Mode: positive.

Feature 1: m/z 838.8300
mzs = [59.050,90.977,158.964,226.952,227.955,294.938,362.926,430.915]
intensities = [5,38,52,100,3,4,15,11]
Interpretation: Likely salt cluster ion: C12O12F18Na7+. A better scan would help confirm this. It comes off at 460 s.

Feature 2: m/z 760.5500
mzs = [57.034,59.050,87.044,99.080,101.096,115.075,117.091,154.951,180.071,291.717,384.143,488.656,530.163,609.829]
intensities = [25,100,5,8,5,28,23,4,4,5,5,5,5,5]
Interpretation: Small ions: 87.044 C4H7O2+, 59.050 C3H7O+, 57.034 C3H5O+. No confident formula. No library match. It comes off at 387 s.

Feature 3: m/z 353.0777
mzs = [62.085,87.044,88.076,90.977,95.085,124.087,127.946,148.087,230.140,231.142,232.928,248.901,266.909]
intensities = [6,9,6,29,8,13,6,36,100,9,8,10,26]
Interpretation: The ion is C18H18KO5+. This ion alone may not settle the call. Some main peaks are unassigned, so the spectrum may be mixed. It comes off at 471 s.

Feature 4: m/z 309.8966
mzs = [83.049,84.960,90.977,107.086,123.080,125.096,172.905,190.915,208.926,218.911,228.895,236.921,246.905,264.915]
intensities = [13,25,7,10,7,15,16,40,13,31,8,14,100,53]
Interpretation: Reads as inorganic or metal-containing ion. It comes off at 467 s.

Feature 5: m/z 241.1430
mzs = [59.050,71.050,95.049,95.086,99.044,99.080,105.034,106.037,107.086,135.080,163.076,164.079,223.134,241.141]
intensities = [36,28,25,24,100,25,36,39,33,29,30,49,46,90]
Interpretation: The ion is C13H21O4+. A better scan would help confirm this. It comes off at 503 s.
Candidates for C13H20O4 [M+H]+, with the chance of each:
  tridecane-2,5,8,11-tetrone, CCC(=O)CCC(=O)CCC(=O)CCC(C)=O, p=0.09
  tridecane-2,5,8,12-tetrone, CC(=O)CCCC(=O)CCC(=O)CCC(C)=O, p=0.05
  tridecane-2,5,9,12-tetrone, CC(=O)CCC(=O)CCCC(=O)CCC(C)=O, p=0.05
  not listed, p=0.81
Peak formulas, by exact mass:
  59.050 = C3H7O+
  71.050 = C4H7O+
  95.049 = C6H7O+
  95.086 = C7H11+
  99.044 = C5H7O2+
  99.080 = C6H11O+
  105.034 = C7H5O+
  107.086 = C8H11+
  163.076 = C10H11O2+ (loss of C3H10O2)
  223.134 = C13H19O3+ (loss of H2O)
  241.141 = C13H21O4+ precursor

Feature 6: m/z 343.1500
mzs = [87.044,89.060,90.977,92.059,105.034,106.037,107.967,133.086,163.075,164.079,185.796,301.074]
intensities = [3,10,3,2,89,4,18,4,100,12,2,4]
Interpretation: Small ions: 89.060 C4H9O2+. Formula candidates: C15H23N2O7+ 0.16. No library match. It comes off at 448 s.

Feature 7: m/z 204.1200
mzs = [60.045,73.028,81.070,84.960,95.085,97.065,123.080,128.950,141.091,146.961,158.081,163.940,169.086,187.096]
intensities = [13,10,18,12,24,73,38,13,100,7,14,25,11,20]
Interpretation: No confident formula. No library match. It comes off at 484 s.

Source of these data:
Sample origin: Homo sapiens
MS platform: Q Exactive
Study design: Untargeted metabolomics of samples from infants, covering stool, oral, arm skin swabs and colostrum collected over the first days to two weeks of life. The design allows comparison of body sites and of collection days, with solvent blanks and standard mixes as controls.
Time: day 3
Material: oral cavity swab
Method: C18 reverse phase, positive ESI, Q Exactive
Extract: ethanol-water (9:1)
Tags: SEED, untargeted metabolomics, fecal
MassIVE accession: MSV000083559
